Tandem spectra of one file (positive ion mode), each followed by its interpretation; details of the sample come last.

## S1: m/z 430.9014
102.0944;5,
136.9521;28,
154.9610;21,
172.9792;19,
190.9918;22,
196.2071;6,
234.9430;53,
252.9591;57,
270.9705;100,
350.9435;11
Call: Likely inorganic or metal-containing ion. Retention time: 5.0 min.

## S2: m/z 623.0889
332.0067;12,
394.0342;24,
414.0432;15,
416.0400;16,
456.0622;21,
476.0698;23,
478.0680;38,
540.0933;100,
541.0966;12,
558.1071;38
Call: Candidate ion formulas, none certain: C18H29N2O18P2+ 0.21. Retention time: 6.8 min.

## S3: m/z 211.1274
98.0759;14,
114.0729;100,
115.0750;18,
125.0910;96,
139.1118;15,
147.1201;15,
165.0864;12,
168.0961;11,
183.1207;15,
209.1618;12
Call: Precursor loses C2H6O to 165.0864. Retention time: 8.3 min.

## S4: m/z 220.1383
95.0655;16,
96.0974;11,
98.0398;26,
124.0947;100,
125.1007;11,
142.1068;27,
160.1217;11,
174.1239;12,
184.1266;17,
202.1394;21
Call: No annotation. Retention time: 8.4 min.

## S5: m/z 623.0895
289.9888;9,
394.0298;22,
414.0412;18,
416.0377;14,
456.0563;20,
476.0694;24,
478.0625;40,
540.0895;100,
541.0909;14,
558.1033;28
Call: Candidate ion formulas, none certain: C18H29N2O18P2+ 0.10. Retention time: 9.5 min.

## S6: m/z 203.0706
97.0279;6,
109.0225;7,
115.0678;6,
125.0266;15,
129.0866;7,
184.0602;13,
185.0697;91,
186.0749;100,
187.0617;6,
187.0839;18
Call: Tentative composition C12H11O3+. This scan alone may not settle the call. Much of the strong signal is not assigned to this ion. Retention time: 10.2 min.

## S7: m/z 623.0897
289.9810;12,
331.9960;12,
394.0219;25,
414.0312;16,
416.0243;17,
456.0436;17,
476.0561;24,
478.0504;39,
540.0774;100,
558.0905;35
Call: Candidate ion formulas, none certain: C18H29N2O18P2+ 0.09. Retention time: 11.1 min.

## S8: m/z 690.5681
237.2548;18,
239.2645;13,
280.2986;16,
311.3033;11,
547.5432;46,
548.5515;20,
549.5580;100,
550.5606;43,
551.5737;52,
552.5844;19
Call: Candidate ion formulas, none certain: C42H76NO6+ 0.43. Retention time: 11.1 min.

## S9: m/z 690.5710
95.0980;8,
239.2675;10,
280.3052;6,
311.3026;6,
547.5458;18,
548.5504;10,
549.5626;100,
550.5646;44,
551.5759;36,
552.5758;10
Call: Candidate ion formulas, none certain: C42H76NO6+ 0.24. Retention time: 11.6 min.

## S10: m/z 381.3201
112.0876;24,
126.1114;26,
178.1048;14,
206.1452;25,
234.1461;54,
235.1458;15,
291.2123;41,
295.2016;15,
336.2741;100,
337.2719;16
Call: Not annotated. Retention time: 12.7 min.

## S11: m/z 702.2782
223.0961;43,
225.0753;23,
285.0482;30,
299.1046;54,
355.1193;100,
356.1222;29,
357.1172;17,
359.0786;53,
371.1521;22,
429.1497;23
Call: Candidate ion formulas, none certain: C35H44NO14+ 0.10. Retention time: 12.9 min.

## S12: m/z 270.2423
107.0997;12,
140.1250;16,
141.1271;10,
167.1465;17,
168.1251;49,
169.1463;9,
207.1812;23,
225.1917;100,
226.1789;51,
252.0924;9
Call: Tentative composition C16H32NO2+. This scan alone may not settle the call. Much of the strong signal is not assigned to this ion. Retention time: 12.9 min.

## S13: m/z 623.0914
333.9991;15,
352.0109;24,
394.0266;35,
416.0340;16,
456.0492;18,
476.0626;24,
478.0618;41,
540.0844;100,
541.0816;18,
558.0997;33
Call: Candidate ion formulas, none certain: C26H23O18+ 0.23. Retention time: 13.2 min.

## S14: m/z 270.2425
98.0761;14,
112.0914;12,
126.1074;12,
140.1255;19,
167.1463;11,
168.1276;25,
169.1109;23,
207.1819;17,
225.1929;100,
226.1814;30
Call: Tentative composition C16H32NO2+. This scan alone may not settle the call. Much of the strong signal is not assigned to this ion. Retention time: 13.5 min.

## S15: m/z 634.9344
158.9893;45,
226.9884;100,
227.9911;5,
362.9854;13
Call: Likely inorganic or metal-containing ion. This scan alone may not settle the call. Retention time: 14.1 min.

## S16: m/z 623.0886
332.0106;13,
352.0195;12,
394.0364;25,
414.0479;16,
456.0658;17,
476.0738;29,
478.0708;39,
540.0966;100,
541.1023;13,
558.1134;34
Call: Candidate ion formulas, none certain: C18H29N2O18P2+ 0.21. Retention time: 14.5 min.

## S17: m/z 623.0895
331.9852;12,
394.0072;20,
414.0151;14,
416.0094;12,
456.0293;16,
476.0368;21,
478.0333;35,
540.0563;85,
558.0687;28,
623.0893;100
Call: Candidate ion formulas, none certain: C18H29N2O18P2+ 0.11. Retention time: 16.1 min.

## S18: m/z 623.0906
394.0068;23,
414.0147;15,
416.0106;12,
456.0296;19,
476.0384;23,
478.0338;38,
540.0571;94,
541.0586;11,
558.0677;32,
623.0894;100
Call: Candidate ion formulas, none certain: C23H27O18S+ 0.08. Retention time: 17.2 min.

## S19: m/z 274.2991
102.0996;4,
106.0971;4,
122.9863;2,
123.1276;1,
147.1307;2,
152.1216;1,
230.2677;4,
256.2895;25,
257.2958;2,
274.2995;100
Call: Precursor loses H2O to 256.2895. Retention time: 18.5 min.

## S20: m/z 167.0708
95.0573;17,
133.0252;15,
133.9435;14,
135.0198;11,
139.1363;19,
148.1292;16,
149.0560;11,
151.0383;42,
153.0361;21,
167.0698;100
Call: Tentative composition C9H11O3+. This scan alone may not settle the call. Retention time: 18.5 min.

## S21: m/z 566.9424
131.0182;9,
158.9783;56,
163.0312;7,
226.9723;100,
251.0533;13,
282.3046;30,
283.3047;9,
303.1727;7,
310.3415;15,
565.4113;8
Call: Likely inorganic or metal-containing ion. This scan alone may not settle the call. Retention time: 20.1 min.

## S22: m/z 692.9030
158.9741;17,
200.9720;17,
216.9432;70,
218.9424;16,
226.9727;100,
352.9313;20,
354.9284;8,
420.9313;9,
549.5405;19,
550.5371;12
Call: Likely inorganic or metal-containing ion. This scan alone may not settle the call. Retention time: 20.3 min.

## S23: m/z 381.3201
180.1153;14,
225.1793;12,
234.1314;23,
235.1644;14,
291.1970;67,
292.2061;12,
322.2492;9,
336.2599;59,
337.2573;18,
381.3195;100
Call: Precursor loses C2H7N to 336.2599, C3H9N to 322.2492. Retention time: 20.4 min.

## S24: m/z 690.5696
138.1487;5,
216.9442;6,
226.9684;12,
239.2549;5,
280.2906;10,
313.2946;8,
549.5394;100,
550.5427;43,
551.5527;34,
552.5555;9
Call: Likely inorganic or metal-containing ion. This scan alone may not settle the call. Retention time: 20.5 min.

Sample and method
Source given for the study: Colostethus panamansis
Instrument: maXis
Medium: R2A broth
Extract: ethyl acetate
Setting: dorsal skin
Dataset: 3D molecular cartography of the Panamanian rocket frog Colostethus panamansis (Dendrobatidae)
Tags: Colostethus panamansis, 3D molecular cartography, skin-associated bacteria
